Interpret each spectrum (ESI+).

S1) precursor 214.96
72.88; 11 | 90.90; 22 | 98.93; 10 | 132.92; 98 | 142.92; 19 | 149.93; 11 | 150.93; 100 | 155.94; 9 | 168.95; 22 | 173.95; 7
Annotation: Reads as inorganic or metal-containing ion. A better scan would help confirm this. It comes off at 2.1 min.

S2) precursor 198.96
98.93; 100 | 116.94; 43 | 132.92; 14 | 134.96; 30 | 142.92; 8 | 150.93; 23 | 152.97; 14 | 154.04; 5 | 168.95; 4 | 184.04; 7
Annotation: Reads as inorganic or metal-containing ion. A better scan would help confirm this. It comes off at 4.1 min.

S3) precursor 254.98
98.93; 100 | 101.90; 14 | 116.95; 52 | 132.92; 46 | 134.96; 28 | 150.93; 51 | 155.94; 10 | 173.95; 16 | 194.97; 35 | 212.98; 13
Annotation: Reads as inorganic or metal-containing ion. A better scan would help confirm this. It comes off at 2.0 min.

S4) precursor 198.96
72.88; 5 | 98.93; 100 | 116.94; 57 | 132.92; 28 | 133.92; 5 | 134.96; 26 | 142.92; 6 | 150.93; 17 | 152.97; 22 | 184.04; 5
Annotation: Reads as inorganic or metal-containing ion. A better scan would help confirm this. It comes off at 4.1 min.

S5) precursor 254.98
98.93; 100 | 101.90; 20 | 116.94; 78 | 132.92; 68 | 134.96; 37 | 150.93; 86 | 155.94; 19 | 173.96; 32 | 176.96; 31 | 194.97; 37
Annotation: Reads as inorganic or metal-containing ion. A better scan would help confirm this. It comes off at 2.0 min.

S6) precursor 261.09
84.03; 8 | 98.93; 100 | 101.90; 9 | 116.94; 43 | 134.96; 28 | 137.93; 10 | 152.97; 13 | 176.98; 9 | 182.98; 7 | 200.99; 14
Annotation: Reads as inorganic or metal-containing ion. A better scan would help confirm this. It comes off at 3.8 min.

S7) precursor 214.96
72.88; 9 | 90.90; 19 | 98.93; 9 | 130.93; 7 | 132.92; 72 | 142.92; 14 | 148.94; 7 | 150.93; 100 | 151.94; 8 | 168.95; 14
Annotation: Reads as inorganic or metal-containing ion. A better scan would help confirm this. It comes off at 1.9 min.

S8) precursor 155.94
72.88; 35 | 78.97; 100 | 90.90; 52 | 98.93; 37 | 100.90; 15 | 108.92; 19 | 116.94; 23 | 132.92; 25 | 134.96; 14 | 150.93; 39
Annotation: Reads as inorganic or metal-containing ion. A better scan would help confirm this. It comes off at 1.9 min.

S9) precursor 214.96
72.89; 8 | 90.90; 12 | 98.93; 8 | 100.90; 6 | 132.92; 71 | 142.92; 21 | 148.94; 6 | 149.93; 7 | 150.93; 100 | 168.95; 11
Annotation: Reads as inorganic or metal-containing ion. A better scan would help confirm this. It comes off at 2.3 min.

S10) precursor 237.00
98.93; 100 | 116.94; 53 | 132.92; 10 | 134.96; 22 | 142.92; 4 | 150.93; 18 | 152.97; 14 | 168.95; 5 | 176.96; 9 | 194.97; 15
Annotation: Reads as inorganic or metal-containing ion. A better scan would help confirm this. It comes off at 1.9 min.

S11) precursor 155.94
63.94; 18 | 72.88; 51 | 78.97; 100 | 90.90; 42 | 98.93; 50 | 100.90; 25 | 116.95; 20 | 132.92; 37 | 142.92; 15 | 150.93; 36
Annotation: Reads as inorganic or metal-containing ion. A better scan would help confirm this. It comes off at 2.0 min.

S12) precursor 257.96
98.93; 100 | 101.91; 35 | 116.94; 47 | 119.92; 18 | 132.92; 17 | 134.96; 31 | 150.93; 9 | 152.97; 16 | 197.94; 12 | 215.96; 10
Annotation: Reads as inorganic or metal-containing ion. A better scan would help confirm this. It comes off at 4.1 min.

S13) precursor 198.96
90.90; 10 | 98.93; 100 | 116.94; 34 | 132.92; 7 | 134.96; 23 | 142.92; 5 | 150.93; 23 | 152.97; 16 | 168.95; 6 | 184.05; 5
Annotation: Reads as inorganic or metal-containing ion. A better scan would help confirm this. It comes off at 4.2 min.

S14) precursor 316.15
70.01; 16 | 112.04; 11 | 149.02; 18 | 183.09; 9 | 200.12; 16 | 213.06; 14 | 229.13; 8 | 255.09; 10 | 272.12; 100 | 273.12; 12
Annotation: Ion formula probably C13H22N3O6+. This spectrum alone may not be enough to confirm it. It comes off at 2.6 min.

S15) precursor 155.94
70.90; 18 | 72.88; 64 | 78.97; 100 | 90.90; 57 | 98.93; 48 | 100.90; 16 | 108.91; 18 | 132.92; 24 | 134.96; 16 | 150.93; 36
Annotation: Reads as inorganic or metal-containing ion. A better scan would help confirm this. It comes off at 1.9 min.

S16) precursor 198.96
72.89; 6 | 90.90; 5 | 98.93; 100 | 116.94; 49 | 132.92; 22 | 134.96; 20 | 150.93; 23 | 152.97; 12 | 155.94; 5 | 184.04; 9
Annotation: Reads as inorganic or metal-containing ion. A better scan would help confirm this. It comes off at 4.4 min.

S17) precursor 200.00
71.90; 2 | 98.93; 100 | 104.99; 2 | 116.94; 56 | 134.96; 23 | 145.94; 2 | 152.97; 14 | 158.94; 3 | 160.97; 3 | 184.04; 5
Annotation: Reads as inorganic or metal-containing ion. A better scan would help confirm this. It comes off at 3.9 min.

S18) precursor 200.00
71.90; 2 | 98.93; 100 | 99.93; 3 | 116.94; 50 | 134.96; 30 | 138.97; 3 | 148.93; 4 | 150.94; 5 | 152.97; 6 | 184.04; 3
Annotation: Reads as inorganic or metal-containing ion. A better scan would help confirm this. It comes off at 4.3 min.

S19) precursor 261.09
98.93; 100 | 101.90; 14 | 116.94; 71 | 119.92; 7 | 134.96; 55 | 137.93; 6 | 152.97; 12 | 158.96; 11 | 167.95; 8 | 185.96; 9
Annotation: Reads as inorganic or metal-containing ion. A better scan would help confirm this. It comes off at 3.8 min.

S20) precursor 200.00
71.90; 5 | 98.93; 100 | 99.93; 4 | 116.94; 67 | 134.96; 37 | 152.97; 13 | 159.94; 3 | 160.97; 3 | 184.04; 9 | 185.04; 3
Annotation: Reads as inorganic or metal-containing ion. A better scan would help confirm this. It comes off at 4.1 min.

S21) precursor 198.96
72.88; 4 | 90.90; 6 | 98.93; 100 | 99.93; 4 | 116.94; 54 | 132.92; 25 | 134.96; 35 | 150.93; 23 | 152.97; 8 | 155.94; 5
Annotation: Reads as inorganic or metal-containing ion. A better scan would help confirm this. It comes off at 4.3 min.

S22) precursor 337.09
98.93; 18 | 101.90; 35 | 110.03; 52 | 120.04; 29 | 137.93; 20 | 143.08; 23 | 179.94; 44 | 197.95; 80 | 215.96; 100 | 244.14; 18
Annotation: Ion formula probably C14H18NaO8+. This spectrum alone may not be enough to confirm it. It comes off at 2.9 min.

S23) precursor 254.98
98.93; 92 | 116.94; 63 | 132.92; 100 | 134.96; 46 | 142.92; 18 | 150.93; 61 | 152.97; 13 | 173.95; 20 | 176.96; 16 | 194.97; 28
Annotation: Reads as inorganic or metal-containing ion. A better scan would help confirm this. It comes off at 1.9 min.

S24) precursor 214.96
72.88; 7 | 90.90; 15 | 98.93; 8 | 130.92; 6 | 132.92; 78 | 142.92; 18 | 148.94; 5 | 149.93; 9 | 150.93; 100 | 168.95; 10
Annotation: Reads as inorganic or metal-containing ion. A better scan would help confirm this. It comes off at 1.8 min.

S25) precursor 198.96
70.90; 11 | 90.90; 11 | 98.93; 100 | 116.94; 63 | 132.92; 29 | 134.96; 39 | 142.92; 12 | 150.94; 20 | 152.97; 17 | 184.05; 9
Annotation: Reads as inorganic or metal-containing ion. A better scan would help confirm this. It comes off at 4.5 min.

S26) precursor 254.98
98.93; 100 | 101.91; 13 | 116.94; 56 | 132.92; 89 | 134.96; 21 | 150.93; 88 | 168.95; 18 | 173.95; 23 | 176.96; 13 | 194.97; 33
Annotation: Reads as inorganic or metal-containing ion. A better scan would help confirm this. It comes off at 2.0 min.

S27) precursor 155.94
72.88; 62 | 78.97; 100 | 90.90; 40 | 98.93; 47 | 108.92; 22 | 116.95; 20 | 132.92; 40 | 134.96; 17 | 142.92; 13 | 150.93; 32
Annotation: Reads as inorganic or metal-containing ion. A better scan would help confirm this. It comes off at 2.0 min.

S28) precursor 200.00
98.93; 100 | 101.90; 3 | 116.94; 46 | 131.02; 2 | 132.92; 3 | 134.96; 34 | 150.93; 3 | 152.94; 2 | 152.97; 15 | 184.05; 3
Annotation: Reads as inorganic or metal-containing ion. A better scan would help confirm this. It comes off at 4.1 min.

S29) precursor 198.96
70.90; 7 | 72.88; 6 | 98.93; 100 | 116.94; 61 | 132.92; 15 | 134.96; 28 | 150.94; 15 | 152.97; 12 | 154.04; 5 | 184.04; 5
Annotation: Reads as inorganic or metal-containing ion. A better scan would help confirm this. It comes off at 4.3 min.

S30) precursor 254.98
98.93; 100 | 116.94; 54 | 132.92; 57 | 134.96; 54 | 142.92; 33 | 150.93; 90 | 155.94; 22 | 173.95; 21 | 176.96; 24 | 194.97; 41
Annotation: Reads as inorganic or metal-containing ion. A better scan would help confirm this. It comes off at 1.9 min.

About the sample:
Organism or sample type: Akkermansia muciniphila
MS platform: impact HD
Preparation in this study: Cultures in diluted BHI, anaerobic, 48 h; extracted with 50% methanol-water; UltiMate 3000 UPLC, Kinetex C18 column (50x2.1 mm, 1.7 um), Maxis Impact Q-TOF, ESI positive mode.
Treatment: chemical mixture
Setting: anaerobic
Medium: diluted BHI
Time: 48 h
Strain: ATCC BAA-835
Extract: 50% methanol-water
Study: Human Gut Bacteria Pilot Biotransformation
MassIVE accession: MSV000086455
